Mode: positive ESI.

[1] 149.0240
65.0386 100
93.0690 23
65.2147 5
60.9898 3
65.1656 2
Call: The ion is C8H5O3+. Retention 484 s.
Assigned peaks: 65.0386 = C5H5+ (loss of C3O3)

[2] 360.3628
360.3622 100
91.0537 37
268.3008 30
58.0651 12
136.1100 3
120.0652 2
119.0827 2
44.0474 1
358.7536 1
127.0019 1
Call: [M]+ of C25H46N; a weak lead is Cetalkonium, CCCCCCCCCCCCCCCC[N+](C)(C)Cc1ccccc1 or something close to it. Class: Benzene and substituted derivatives. This scan alone may not settle the call. Retention 501 s.
Candidates for C25H46N [M]+, with the chance of each: Cetalkonium, CCCCCCCCCCCCCCCC[N+](C)(C)Cc1ccccc1, p=0.66 | none of these, p=0.34
Assigned peaks: 58.0651 = C3H8N+ | 91.0537 = C7H7+ | 360.3622 = precursor

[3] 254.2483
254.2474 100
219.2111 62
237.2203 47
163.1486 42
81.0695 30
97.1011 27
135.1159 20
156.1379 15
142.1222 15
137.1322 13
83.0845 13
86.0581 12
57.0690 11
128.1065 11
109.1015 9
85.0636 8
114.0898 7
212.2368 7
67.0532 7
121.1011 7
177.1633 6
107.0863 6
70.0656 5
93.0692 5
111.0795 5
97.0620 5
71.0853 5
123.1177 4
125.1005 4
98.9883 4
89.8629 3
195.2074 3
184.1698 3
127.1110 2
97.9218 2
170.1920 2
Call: A weak lead: FA 16:1 amide, C16H31NO, [M+H]+. Retention 488 s.
Assigned peaks: 57.0690 = C4H9+ | 67.0532 = C5H7+ | 70.0656 = C4H8N+ | 71.0853 = C5H11+ | 81.0695 = C6H9+ | 83.0845 = C6H11+ | 85.0636 = C5H9O+ | 93.0692 = C7H9+ | 97.1011 = C7H13+ | 109.1015 = C8H13+ | 111.0795 = C7H11O+ | 121.1011 = C9H13+ | 128.1065 = C7H14NO+ | 135.1159 = C10H15+ | 137.1322 = C10H17+ | 142.1222 = C8H16NO+ | 156.1379 = C9H18NO+ (loss of C7H14) | 177.1633 = C13H21+ (loss of C3H11NO) | 184.1698 = C11H22NO+ (loss of C5H10) | 212.2368 = C14H30N+ (loss of C2H2O) | 219.2111 = C16H27+ (loss of H2O + NH3) | 237.2203 = C16H29O+ (loss of NH3) | 254.2474 = precursor

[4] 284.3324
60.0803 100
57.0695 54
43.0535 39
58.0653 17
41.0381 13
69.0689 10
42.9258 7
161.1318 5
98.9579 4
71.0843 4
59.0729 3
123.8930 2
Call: [M]+ of C19H42N; a weak lead is cetrimonium, CCCCCCCCCCCCCCCC[N+](C)(C)C or something close to it. Class: Organonitrogen compounds. Retention 457 s.
Candidates for C19H42N [M]+, with the chance of each: cetrimonium, CCCCCCCCCCCCCCCC[N+](C)(C)C, p=0.58 | none of these, p=0.42
Assigned peaks: 41.0381 = C3H5+ | 43.0535 = C3H7+ | 57.0695 = C4H9+ | 58.0653 = C3H8N+ | 60.0803 = C3H10N+ | 69.0689 = C5H9+

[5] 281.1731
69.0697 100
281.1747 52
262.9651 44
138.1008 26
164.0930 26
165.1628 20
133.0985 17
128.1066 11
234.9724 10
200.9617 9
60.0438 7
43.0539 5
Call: Fragments with one fitting formula: 165.1628 C12H21+, 128.1066 C7H14NO+, 69.0697 C5H9+, 60.0438 C2H6NO+. Retention 458 s.

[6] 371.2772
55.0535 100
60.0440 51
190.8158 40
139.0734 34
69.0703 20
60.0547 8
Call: Fragments with one fitting formula: 69.0703 C5H9+, 60.0440 C2H6NO+, 55.0535 C4H7+. Retention 467 s.

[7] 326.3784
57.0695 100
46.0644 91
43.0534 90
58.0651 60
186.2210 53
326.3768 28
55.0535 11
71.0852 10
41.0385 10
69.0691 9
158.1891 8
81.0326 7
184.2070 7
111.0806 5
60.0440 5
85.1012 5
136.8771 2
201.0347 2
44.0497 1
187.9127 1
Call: [M]+ of C22H48N; probably Didecyl-dimethylammonium, CCCCCCCCCC[N+](C)(C)CCCCCCCCCC or a near isomer. Class: Organonitrogen compounds. Retention 489 s.
Candidates for C22H48N [M]+, with the chance of each: Didecyl-dimethylammonium, CCCCCCCCCC[N+](C)(C)CCCCCCCCCC, p=0.72 | none of these, p=0.28
Assigned peaks: 41.0385 = C3H5+ | 43.0534 = C3H7+ | 46.0644 = C2H8N+ | 55.0535 = C4H7+ | 57.0695 = C4H9+ | 58.0651 = C3H8N+ | 69.0691 = C5H9+ | 71.0852 = C5H11+ | 85.1012 = C6H13+ | 158.1891 = C10H24N+ | 186.2210 = C12H28N+ | 326.3768 = precursor

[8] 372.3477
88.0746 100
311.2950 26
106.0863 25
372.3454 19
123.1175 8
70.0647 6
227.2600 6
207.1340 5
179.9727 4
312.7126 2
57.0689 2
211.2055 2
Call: Ion C22H46NO3+, likely [M+H]+ of C22H45NO3; structure open. Class: Fatty Acyls. Retention 473 s.
Candidates for C22H45NO3 [M+H]+, with the chance of each: N,N-bis(2-hydroxyethyl)octadecanamide, CCCCCCCCCCCCCCCCCC(=O)N(CCO)CCO, p=0.30 | 2-(2-hydroxyethylamino)ethyl octadecanoate, CCCCCCCCCCCCCCCCCC(=O)OCCNCCO, p=0.07 | none of these, p=0.63
Assigned peaks: 70.0647 = C4H8N+ | 88.0746 = C4H10NO+ | 106.0863 = C4H12NO2+ | 311.2950 = C20H39O2+ (loss of C2H7NO) | 372.3454 = precursor

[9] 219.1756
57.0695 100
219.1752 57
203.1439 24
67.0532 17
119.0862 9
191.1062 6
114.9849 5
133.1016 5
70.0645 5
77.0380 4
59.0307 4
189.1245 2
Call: Ranked ion formulas (unconfirmed): C15H23O+ (score 0.78, explains 44%). Under C15H23O+: fragments: 133.1016 C10H13+, 67.0532 C5H7+, 57.0695 C4H9+. Retention 462 s.

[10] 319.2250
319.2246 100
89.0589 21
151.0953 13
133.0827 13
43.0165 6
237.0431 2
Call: Tentative composition C18H32NaO3+. Another ion of the same compound would help confirm this. Retention 478 s.

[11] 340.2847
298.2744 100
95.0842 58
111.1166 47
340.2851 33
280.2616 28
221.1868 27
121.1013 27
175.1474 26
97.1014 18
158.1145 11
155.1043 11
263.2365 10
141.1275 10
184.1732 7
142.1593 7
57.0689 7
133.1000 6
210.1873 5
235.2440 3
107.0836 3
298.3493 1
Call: Neutral losses: C2H4O2 to 280.2616. Fragments with one fitting formula: 142.1593 C9H20N+, 141.1275 C9H17O+, 133.1000 C10H13+, 121.1013 C9H13+, 111.1166 C8H15+, 97.1014 C7H13+, 57.0689 C4H9+. Retention 496 s.

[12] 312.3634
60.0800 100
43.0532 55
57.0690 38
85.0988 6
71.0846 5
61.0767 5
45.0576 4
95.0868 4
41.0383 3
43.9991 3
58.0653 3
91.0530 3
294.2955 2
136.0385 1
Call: [M]+ of C21H46N; a weak lead is trimethyl(octadecyl)azanium, CCCCCCCCCCCCCCCCCC[N+](C)(C)C or something close to it. Class: Organonitrogen compounds. Retention 491 s.
Candidates for C21H46N [M]+, with the chance of each: trimethyl(octadecyl)azanium, CCCCCCCCCCCCCCCCCC[N+](C)(C)C, p=0.64 | none of these, p=0.36
Assigned peaks: 43.0532 = C3H7+ | 57.0690 = C4H9+ | 60.0800 = C3H10N+ | 71.0846 = C5H11+

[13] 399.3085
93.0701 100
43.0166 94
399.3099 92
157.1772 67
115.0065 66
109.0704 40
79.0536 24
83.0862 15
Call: Fragments with one fitting formula: 93.0701 C7H9+, 79.0536 C6H7+. Retention 502 s.

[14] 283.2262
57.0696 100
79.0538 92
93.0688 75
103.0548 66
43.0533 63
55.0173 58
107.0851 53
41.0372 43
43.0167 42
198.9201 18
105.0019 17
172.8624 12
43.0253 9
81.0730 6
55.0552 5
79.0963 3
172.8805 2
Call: Fragments with one fitting formula: 107.0851 C8H11+, 93.0688 C7H9+, 79.0538 C6H7+, 57.0696 C4H9+, 55.0173 C3H3O+, 43.0533 C3H7+. Retention 463 s.

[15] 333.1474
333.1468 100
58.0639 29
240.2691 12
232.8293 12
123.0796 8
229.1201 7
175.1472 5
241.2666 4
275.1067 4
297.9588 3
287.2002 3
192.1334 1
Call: Tentative composition C20H22NaO3+. This scan alone may not settle the call. Retention 475 s.

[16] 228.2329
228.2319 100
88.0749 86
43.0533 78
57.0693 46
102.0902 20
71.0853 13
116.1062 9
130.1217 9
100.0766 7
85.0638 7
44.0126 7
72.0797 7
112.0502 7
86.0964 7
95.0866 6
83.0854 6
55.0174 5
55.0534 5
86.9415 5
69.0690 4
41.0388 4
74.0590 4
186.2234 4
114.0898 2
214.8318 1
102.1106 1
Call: [M+H]+ of C14H29NO; probably Tetradecanamide, CCCCCCCCCCCCCC(N)=O or a near isomer. Class: Fatty Acyls. Retention 466 s.
Candidates for C14H29NO [M+H]+, with the chance of each: Tetradecanamide, CCCCCCCCCCCCCC(N)=O, p=0.86 | none of these, p=0.14
Assigned peaks: 41.0388 = C3H5+ | 43.0533 = C3H7+ | 44.0126 = CH2NO+ | 55.0174 = C3H3O+ | 55.0534 = C4H7+ | 57.0693 = C4H9+ | 69.0690 = C5H9+ | 71.0853 = C5H11+ | 72.0797 = C4H10N+ | 74.0590 = C3H8NO+ | 83.0854 = C6H11+ | 85.0638 = C5H9O+ | 86.0964 = C5H12N+ | 88.0749 = C4H10NO+ | 102.0902 = C5H12NO+ | 116.1062 = C6H14NO+ | 130.1217 = C7H16NO+ (loss of C7H14) | 228.2319 = precursor

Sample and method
Acquired on: 6545 Q-TOF LC/MS
Study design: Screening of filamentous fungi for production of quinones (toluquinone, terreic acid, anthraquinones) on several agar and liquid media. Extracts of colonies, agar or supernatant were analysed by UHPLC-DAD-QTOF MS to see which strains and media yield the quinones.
This injection: run type: blank
Data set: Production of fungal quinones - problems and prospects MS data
